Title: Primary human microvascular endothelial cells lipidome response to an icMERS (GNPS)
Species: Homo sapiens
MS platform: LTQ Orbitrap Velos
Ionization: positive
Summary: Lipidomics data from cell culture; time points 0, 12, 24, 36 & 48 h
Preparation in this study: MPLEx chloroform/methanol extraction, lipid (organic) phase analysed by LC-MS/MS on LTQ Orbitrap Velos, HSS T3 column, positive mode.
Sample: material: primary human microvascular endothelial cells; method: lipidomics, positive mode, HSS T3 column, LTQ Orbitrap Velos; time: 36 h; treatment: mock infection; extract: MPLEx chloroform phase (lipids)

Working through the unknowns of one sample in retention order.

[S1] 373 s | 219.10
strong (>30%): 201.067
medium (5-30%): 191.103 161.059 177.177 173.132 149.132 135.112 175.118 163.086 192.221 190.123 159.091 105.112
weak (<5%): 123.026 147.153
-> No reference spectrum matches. No formula scored well. By mass alone: 159.091 C10H11N2+.

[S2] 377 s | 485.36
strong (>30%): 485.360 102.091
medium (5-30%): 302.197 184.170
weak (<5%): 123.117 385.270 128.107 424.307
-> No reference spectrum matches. No formula scored well. By mass alone: 123.117 C9H15+.

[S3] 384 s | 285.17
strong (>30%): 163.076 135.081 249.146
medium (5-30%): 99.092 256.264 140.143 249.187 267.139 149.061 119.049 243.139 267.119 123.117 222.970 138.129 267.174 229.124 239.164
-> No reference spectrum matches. No formula scored well. By mass alone: 140.143 C9H18N+, 138.129 C9H16N+, 135.081 C9H11O+, 123.117 C9H15+, 99.092 C5H11N2+.

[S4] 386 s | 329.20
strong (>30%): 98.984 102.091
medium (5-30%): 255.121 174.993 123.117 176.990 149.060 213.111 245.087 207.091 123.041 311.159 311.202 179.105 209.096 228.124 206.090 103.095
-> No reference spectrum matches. No formula scored well. By mass alone: 123.117 C9H15+.

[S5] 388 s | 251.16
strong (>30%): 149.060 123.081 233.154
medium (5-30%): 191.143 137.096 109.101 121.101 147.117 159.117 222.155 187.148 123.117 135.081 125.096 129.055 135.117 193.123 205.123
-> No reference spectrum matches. No formula scored well. By mass alone: 147.117 C11H15+, 123.117 C9H15+, 109.101 C8H13+.

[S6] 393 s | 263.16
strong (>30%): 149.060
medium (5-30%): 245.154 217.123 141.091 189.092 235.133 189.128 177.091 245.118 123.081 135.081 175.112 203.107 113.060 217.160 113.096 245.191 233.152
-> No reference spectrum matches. No formula scored well. By mass alone: 141.091 C8H13O2+.

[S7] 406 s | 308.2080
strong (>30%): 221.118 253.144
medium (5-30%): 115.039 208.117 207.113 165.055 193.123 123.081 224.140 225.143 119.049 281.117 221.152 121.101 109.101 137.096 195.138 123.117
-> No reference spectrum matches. No formula scored well. By mass alone: 123.117 C9H15+, 121.101 C9H13+, 109.101 C8H13+.

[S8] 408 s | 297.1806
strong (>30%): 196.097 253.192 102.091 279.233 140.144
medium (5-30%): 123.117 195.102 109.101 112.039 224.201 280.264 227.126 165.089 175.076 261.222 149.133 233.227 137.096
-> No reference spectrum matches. No formula scored well. By mass alone: 149.133 C11H17+, 140.144 C9H18N+, 137.096 C9H13O+, 123.117 C9H15+, 112.039 C5H6NO2+, 109.101 C8H13+.
